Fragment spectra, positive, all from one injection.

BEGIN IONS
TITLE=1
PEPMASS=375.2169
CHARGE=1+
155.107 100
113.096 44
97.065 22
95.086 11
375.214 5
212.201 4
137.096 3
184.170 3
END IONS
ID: Best ion formula, uncertain: C22H31O5+. Estimated probability 0.79. Elutes at 4.2 min.
Peak formulas, by exact mass: m/z 375.214 C22H31O5+ (precursor); m/z 155.107 C9H15O2+; m/z 113.096 C7H13O+; m/z 97.065 C6H9O+; m/z 95.086 C7H11+

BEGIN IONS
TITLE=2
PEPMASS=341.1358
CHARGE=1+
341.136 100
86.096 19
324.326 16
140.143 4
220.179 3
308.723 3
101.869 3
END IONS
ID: Small ions: 140.143 C9H18N+, 86.096 C5H12N+. Formula: undetermined. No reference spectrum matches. Elutes at 4.2 min.

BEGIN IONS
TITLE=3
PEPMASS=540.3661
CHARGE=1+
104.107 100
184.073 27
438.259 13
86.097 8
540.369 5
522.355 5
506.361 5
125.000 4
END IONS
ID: Likely formula C26H54NO8P ([M+H]+, ion C26H55NO8P+). Estimated probability 0.91. Elutes at 4.3 min.
Peak formulas, by exact mass: m/z 540.369 C26H55NO8P+ (precursor); m/z 522.355 C26H53NO7P+ loss of H2O; m/z 438.259 C20H41NO7P+; m/z 184.073 C5H15NO4P+; m/z 125.000 C2H6O4P+; m/z 104.107 C5H14NO+; m/z 86.097 C5H12N+

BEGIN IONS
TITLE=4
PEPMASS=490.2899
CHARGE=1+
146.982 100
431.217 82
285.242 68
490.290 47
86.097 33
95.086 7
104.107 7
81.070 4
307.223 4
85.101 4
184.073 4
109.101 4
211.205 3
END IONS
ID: Tentatively the lipid LPC 14:0 (C22H46NO7P, [M+Na]+). Estimated probability 0.67. Elutes at 4.4 min.
Peak formulas, by exact mass: m/z 490.290 C22H46NNaO7P+ (precursor); m/z 431.217 C19H37NaO7P+ loss of C3H9N; m/z 285.242 C17H33O3+; m/z 146.982 C2H5NaO4P+; m/z 104.107 C5H14NO+; m/z 95.086 C7H11+; m/z 86.097 C5H12N+; m/z 81.070 C6H9+

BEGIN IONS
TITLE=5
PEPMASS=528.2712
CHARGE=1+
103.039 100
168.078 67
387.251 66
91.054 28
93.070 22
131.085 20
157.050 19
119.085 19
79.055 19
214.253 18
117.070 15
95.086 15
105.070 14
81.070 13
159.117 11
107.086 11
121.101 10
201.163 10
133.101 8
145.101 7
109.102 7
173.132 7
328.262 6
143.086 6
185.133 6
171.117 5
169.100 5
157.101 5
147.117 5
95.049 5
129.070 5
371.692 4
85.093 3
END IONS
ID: Likely formula C26H42NO8P ([M+H]+, ion C26H43NO8P+). Likely class: Glycerophospholipids. Estimated probability 0.89. Elutes at 4.6 min.
Peak formulas, by exact mass: m/z 328.262 C22H34NO+; m/z 214.253 C14H32N+; m/z 201.163 C15H21+; m/z 185.133 C14H17+; m/z 173.132 C13H17+; m/z 171.117 C13H15+; m/z 169.100 C13H13+; m/z 168.078 C5H15NO3P+; m/z 159.117 C12H15+; m/z 157.101 C12H13+; m/z 157.050 C7H9O4+; m/z 147.117 C11H15+; m/z 145.101 C11H13+; m/z 143.086 C11H11+; m/z 133.101 C10H13+; m/z 131.085 C10H11+; m/z 129.070 C10H9+; m/z 121.101 C9H13+; m/z 119.085 C9H11+; m/z 117.070 C9H9+; m/z 109.102 C8H13+; m/z 107.086 C8H11+; m/z 105.070 C8H9+; m/z 103.039 C4H7O3+; m/z 95.086 C7H11+; m/z 95.049 C6H7O+; m/z 93.070 C7H9+; m/z 91.054 C7H7+; m/z 81.070 C6H9+; m/z 79.055 C6H7+

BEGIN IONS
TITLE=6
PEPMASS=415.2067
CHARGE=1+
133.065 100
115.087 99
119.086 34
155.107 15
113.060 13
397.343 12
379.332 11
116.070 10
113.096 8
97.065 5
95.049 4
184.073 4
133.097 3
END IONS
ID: Small ions: 155.107 C9H15O2+, 119.086 C9H11+, 116.070 C5H10NO2+, 115.087 C5H11N2O+, 113.096 C7H13O+, 113.060 C6H9O2+, 97.065 C6H9O+. Ranked ion formulas (unconfirmed): C19H31N2O8+ (82% of fragment height). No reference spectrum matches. Elutes at 4.7 min.

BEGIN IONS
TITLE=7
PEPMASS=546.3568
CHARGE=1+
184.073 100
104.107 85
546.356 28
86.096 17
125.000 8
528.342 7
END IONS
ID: Tentatively the lipid LPC 20:3 (C28H52NO7P, [M+H]+). Estimated probability 0.62. Elutes at 4.8 min.
Peak formulas, by exact mass: m/z 546.356 C28H53NO7P+ (precursor); m/z 184.073 C5H15NO4P+; m/z 125.000 C2H6O4P+; m/z 104.107 C5H14NO+; m/z 86.096 C5H12N+

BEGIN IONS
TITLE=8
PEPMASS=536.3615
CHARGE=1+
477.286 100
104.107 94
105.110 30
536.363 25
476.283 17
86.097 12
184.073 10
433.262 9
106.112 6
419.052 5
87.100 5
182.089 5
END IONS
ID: Small ions: 104.107 C5H14NO+, 86.097 C5H12N+. Formula: undetermined. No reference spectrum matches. Elutes at 4.8 min.

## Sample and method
Sample origin: Tunicata
Mass spectrometer: Q Exactive
Preparation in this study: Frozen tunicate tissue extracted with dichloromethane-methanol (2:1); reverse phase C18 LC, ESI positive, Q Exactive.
Study design: Didemnid tunicates were collected around Algoa Bay, extracted for untargeted LC-MS/MS. The data were used for feature-based molecular networking and GNPS ion identity networking to explore natural products across tunicate species and sites.
Extract: dichloromethane-methanol (2:1)
Material: tunicate tissue
Method: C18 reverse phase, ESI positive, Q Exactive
Strain: Didemnum sp 006 RSA SPN Brightorangecrust
Project: IIN OSU South African Tunicate samples curated
MassIVE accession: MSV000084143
